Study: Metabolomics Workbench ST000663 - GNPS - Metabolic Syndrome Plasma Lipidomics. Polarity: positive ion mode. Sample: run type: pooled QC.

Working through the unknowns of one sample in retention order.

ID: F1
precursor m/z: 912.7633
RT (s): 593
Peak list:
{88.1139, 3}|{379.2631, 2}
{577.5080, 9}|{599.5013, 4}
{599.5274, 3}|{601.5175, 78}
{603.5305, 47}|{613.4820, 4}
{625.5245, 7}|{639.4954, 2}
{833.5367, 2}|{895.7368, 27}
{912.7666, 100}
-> Tentative composition C57H102NO7+.
Annotated peaks: 577.5080 C36H67NO4+•; 599.5013 C39H67O4+; 601.5175 C39H69O4+; 603.5305 C39H71O4+; 613.4820 C39H65O5+; 895.7368 C57H99O7+ (loss of NH3); 912.7666 C57H102NO7+ (precursor)

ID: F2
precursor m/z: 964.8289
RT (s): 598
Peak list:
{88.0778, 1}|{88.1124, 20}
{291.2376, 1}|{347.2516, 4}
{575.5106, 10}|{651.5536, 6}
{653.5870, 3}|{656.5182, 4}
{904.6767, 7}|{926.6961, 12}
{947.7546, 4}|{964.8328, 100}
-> Tentative composition C62H110NO6+. (p = 0.73).
Annotated peaks: 651.5536 C40H75O6+; 653.5870 C44H77O3+; 964.8328 C62H110NO6+ (precursor)

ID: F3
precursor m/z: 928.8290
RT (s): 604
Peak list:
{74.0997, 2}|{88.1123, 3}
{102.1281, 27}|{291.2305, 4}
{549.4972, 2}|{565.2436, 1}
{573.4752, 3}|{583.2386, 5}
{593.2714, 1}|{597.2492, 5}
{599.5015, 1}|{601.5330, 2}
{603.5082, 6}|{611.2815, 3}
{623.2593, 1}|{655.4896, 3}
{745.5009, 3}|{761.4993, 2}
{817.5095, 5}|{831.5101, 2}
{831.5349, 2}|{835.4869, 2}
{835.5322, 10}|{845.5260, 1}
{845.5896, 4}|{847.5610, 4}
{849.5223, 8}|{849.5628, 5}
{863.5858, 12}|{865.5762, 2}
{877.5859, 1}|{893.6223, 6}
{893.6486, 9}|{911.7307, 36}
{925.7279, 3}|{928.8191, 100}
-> Tentative composition C59H110NO6+.

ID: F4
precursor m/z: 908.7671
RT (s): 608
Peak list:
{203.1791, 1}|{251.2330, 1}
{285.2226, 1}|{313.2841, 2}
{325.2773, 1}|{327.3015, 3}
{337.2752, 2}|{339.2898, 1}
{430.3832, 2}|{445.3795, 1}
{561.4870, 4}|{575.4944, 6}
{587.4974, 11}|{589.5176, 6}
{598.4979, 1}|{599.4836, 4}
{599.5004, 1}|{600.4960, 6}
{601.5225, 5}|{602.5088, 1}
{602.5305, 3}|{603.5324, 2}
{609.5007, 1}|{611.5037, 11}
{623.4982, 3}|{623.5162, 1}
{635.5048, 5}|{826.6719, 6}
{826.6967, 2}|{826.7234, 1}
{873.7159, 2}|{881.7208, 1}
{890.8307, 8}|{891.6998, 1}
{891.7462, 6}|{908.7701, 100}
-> The ion is C58H102NO6+. Likely class: Glycerolipids. (p = 0.99).
Annotated peaks: 203.1791 C15H23+; 285.2226 C20H29O+; 337.2752 C21H37O3+; 339.2898 C21H39O3+; 561.4870 C36H65O4+; 589.5176 C38H69O4+; 598.4979 C39H66O4+•; 599.5004 C39H67O4+; 600.4960 C38H66NO4+; 602.5088 C42H66O2+•; 602.5305 C42H68NO+; 603.5324 C39H71O4+; 611.5037 C40H67O4+; 635.5048 C42H67O4+; 826.7234 C53H96NO5+ (loss of C5H6O); 891.7462 C58H99O6+ (loss of NH3); 908.7701 C58H102NO6+ (precursor)

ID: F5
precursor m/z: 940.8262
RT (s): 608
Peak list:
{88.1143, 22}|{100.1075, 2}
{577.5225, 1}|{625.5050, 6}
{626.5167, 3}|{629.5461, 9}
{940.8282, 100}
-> Tentative composition C60H110NO6+.

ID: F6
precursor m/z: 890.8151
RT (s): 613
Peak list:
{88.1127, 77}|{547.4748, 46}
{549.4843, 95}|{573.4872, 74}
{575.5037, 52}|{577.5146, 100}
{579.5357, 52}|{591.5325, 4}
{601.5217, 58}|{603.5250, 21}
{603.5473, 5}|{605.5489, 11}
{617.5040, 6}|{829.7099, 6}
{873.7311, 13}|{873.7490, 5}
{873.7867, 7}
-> The ion is C56H108NO6+. Likely class: Glycerolipids. This scan alone may not settle the call. (p = 0.95).
Annotated peaks: 547.4748 C35H63O4+; 549.4843 C35H65O4+; 575.5037 C37H67O4+; 579.5357 C37H71O4+; 603.5250 C38H69NO4+•; 605.5489 C39H73O4+; 873.7867 C56H105O6+ (loss of NH3)

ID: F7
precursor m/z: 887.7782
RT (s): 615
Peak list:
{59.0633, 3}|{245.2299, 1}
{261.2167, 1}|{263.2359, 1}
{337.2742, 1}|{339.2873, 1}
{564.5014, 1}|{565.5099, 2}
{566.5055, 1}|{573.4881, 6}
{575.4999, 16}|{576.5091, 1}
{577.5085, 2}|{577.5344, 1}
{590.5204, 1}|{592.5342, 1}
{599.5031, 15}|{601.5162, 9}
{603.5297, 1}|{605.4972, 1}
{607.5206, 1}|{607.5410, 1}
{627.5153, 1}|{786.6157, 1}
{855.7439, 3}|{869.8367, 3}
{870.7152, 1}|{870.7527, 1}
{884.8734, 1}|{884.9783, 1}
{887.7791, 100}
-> Tentative composition C55H103N2O6+. This ion alone may not settle the call. (p = 0.85).
Annotated peaks: 337.2742 C21H37O3+; 339.2873 C21H39O3+; 564.5014 C35H66NO4+; 573.4881 C37H65O4+; 577.5085 C36H67NO4+•; 599.5031 C39H67O4+; 887.7791 C55H103N2O6+ (precursor)

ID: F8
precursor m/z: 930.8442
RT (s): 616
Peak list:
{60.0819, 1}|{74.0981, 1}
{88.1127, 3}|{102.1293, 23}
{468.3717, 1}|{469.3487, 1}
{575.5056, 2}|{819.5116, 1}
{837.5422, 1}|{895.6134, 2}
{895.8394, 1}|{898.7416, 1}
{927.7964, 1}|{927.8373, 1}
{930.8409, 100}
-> Tentative composition C59H112NO6+. This scan alone may not settle the call.
